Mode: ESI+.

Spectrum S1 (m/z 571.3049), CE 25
392.2795 999 C23H38NO4+ loss of C5H9NO4S
243.1464 949
393.2868 566 C23H39NO4+•
144.1017 485 C7H14NO2+
203.1150 463
442.2621 366 C23H40NO5S+ loss of C5H7NO3
394.2946 318
59.0727 164
313.2247 146
268.1541 134 C14H22NO4+
-> Ion formula probably C28H47N2O8S+. Estimated probability 0.61.

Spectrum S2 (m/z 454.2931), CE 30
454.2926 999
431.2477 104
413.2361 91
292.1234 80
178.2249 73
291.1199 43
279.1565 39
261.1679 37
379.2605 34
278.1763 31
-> Losses from the precursor: C2H5NO2 to 379.2605.

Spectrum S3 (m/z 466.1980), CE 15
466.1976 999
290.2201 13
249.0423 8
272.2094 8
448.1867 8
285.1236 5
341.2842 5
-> Composition C25H28N3O6+; not identified further. A better scan would help confirm this.

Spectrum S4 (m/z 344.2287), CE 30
89.0601 999 C4H9O2+
133.0863 594 C6H13O3+
285.1601 286
321.1018 161
85.0287 101 C4H5O2+
303.0910 88
177.1125 81 C8H17O4+ loss of C6H17NO4
71.0858 75 C5H11+
189.0440 70
123.1172 62 C9H15+
-> Tentatively heptaethylene glycol, OCCOCCOCCOCCOCCOCCOCCO (C14H30O8, [M+NH4]+). Estimated probability 0.62.
Structure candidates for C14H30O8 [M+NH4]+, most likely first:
- heptaethylene glycol, OCCOCCOCCOCCOCCOCCOCCO 0.62
- other 0.38

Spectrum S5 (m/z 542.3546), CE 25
199.1333 999 C11H19O3+
133.0863 51 C6H13O3+
89.0600 46 C4H9O2+
243.1597 32
331.2118 22
-> Likely formula C25H48O11 ([M+NH4]+, ion C25H52NO11+). Estimated probability 0.73.

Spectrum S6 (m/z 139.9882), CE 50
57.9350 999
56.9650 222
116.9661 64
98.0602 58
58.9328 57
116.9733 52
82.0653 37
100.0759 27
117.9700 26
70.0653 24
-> Reads as inorganic or metal-containing ion. Estimated probability 0.80.

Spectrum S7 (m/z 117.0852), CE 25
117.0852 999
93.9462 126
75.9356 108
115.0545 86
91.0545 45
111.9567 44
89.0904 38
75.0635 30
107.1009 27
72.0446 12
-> Losses from the precursor: CO to 89.0904.

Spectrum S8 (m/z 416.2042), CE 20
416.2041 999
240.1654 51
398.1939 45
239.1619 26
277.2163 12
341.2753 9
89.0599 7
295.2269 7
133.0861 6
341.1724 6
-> Losses from the precursor: H2O to 398.1939, C2H5NO2 to 341.1724. Fragments with one fitting formula: 133.0861 C6H13O3+, 89.0599 C4H9O2+.

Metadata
Organism listed for the study: Homo sapiens
Dataset: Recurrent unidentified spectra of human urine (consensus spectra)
